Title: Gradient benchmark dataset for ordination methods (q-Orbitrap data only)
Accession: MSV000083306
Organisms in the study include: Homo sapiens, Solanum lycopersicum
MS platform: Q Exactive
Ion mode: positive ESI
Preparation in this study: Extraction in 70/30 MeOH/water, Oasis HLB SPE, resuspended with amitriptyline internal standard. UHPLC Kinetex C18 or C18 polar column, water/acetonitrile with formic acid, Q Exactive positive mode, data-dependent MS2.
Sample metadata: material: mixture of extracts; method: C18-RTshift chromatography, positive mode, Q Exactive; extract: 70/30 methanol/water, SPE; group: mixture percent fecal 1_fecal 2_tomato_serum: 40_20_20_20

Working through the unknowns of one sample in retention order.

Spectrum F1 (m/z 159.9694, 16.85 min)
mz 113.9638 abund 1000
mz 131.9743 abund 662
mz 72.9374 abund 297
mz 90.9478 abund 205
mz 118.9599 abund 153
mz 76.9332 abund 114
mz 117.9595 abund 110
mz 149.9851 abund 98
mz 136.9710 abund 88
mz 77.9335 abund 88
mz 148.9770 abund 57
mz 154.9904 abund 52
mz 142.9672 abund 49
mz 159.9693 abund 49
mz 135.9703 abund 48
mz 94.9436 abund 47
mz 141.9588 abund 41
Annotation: Reads as inorganic or metal-containing ion.

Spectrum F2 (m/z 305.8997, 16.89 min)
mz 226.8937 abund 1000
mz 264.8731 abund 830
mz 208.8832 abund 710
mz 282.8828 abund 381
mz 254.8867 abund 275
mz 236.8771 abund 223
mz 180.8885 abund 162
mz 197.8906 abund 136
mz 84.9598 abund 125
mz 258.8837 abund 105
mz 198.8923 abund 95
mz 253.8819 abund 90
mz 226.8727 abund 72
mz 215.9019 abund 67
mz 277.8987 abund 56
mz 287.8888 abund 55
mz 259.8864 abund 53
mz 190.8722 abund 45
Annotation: Reads as inorganic or metal-containing ion.

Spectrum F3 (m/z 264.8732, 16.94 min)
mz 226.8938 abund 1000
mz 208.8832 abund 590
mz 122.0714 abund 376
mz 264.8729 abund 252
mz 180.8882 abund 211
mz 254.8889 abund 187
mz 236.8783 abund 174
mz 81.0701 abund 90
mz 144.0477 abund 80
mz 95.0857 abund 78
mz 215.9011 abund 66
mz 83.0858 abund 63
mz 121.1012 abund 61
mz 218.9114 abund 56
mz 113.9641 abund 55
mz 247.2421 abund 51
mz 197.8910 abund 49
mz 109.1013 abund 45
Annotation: Reads as inorganic or metal-containing ion.

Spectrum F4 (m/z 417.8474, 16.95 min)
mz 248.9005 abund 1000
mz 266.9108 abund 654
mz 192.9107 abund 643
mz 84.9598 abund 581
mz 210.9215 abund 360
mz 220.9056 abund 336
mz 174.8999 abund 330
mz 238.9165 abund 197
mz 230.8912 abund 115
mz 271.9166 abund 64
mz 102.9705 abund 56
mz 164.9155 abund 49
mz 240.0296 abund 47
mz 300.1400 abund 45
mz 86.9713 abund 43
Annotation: Reads as inorganic or metal-containing ion.

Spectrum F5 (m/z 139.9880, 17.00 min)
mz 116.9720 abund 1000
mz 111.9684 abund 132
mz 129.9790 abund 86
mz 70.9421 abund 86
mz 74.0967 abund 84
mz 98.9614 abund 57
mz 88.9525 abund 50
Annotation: Reads as inorganic or metal-containing ion.

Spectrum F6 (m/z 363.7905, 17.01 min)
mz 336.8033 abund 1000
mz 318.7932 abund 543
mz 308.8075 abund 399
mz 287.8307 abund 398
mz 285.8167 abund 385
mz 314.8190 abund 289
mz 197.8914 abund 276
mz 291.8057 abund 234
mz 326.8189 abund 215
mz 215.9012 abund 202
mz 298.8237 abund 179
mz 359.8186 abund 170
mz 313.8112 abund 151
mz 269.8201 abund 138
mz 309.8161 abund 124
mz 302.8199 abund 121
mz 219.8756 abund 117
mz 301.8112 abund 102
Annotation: Reads as inorganic or metal-containing ion.
